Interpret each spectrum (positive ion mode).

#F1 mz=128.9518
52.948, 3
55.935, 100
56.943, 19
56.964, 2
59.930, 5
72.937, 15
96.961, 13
Likely inorganic or metal-containing ion. Confidence 0.80.

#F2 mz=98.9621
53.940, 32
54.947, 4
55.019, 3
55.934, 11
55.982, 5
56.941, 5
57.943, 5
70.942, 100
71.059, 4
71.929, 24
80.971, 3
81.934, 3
Likely inorganic or metal-containing ion. Confidence 0.80.

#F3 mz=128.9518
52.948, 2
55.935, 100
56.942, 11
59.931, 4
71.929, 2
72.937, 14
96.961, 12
Likely inorganic or metal-containing ion. Confidence 0.80.

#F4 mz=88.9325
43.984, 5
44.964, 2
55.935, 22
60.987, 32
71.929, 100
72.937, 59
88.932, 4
Likely inorganic or metal-containing ion. Confidence 0.80.

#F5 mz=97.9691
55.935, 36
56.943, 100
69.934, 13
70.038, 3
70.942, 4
Likely inorganic or metal-containing ion. Confidence 0.80.

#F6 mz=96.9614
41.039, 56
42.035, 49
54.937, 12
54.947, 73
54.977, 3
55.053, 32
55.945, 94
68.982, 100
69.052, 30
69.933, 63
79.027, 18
Likely inorganic or metal-containing ion. Confidence 0.80.

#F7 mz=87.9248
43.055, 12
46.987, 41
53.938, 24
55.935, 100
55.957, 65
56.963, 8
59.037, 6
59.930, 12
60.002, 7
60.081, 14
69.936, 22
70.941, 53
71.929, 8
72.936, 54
Likely inorganic or metal-containing ion. Confidence 0.80.

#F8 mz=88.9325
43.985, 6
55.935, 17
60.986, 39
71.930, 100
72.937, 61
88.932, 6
Likely inorganic or metal-containing ion. Confidence 0.80.

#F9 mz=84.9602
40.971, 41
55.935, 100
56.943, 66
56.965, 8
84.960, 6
Likely inorganic or metal-containing ion. Confidence 0.80.

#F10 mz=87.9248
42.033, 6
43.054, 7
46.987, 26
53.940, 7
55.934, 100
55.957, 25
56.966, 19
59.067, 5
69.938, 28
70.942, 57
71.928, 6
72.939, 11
Likely inorganic or metal-containing ion. Confidence 0.80.

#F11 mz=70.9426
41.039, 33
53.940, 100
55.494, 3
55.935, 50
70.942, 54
Likely inorganic or metal-containing ion. Confidence 0.80.

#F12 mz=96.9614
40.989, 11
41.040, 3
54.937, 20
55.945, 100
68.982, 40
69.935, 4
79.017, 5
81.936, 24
Likely inorganic or metal-containing ion. Confidence 0.80.

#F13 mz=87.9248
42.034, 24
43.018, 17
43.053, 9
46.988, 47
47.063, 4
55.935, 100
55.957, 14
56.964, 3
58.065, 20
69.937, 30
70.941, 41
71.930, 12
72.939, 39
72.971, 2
Likely inorganic or metal-containing ion. Confidence 0.80.

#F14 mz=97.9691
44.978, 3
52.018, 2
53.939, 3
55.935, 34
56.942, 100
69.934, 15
Likely inorganic or metal-containing ion. Confidence 0.80.

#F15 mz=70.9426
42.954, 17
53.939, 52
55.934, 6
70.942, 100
Likely inorganic or metal-containing ion. A better scan would help confirm this. Confidence 0.78.

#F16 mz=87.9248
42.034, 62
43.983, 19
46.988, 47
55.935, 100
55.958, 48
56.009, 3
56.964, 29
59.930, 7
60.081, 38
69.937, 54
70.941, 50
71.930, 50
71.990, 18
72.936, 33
Likely inorganic or metal-containing ion. Confidence 0.80.

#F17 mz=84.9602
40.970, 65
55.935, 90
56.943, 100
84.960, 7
Likely inorganic or metal-containing ion. Confidence 0.80.

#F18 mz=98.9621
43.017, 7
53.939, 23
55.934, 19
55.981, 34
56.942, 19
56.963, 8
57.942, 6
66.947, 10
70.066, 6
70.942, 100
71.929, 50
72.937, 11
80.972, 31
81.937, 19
Likely inorganic or metal-containing ion. Confidence 0.80.

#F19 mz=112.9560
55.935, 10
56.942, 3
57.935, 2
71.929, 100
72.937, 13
Likely inorganic or metal-containing ion. Confidence 0.80.

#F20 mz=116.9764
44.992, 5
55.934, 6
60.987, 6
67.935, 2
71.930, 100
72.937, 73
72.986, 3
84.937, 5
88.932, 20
Likely inorganic or metal-containing ion. Confidence 0.80.

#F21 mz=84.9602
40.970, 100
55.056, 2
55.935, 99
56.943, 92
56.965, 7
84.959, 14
Likely inorganic or metal-containing ion. Confidence 0.80.

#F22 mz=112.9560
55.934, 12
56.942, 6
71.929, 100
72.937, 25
Likely inorganic or metal-containing ion. Confidence 0.80.

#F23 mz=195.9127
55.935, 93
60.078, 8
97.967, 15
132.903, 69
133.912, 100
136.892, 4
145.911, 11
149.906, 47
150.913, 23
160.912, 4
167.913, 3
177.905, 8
Likely inorganic or metal-containing ion. Confidence 0.80.

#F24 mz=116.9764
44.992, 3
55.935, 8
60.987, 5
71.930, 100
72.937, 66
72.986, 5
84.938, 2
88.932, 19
Likely inorganic or metal-containing ion. Confidence 0.80.

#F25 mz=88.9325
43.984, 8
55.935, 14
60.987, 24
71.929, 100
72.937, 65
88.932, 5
Likely inorganic or metal-containing ion. Confidence 0.80.

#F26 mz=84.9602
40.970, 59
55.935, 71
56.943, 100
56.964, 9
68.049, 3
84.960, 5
Likely inorganic or metal-containing ion. Confidence 0.80.

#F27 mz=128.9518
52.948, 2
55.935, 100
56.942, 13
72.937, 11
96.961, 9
Likely inorganic or metal-containing ion. Confidence 0.80.

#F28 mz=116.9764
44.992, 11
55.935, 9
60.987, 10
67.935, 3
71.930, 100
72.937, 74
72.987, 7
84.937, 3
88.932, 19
Likely inorganic or metal-containing ion. Confidence 0.80.

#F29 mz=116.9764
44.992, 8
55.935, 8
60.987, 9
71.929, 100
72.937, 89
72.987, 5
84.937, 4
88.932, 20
Likely inorganic or metal-containing ion. Confidence 0.80.

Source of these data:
Species: Homo sapiens
Acquired on: 6545 Q-TOF LC/MS
Dose: 30 uL injection
Project: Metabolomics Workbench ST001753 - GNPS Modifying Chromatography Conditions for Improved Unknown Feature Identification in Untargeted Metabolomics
Keywords: GNPS
